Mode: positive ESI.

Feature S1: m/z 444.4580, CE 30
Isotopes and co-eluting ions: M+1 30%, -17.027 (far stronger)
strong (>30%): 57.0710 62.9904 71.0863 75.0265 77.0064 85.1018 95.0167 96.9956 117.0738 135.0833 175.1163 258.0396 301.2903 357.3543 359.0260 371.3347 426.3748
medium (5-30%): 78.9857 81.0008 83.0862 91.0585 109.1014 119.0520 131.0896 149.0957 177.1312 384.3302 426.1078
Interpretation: Fragments with one fitting formula: 109.1014 C8H13+, 85.1018 C6H13+, 83.0862 C6H11+. Formula: undetermined. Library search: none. RT = 15.4 min

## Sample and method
Source: Homo sapiens
Acquired on: Agilent 6545 QTOF
Preparation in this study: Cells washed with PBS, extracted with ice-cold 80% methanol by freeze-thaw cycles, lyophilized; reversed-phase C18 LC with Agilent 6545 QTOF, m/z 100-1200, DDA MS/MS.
Run details: extract: 80% methanol; strain: MDA-MB-231; genotype: control (empty vector); material: breast cancer cells; chromatography: Reversed phase; Agilent InfityLab Poroshell 120 SB-C18 (100 x 2.1mm, 2.7um)
Data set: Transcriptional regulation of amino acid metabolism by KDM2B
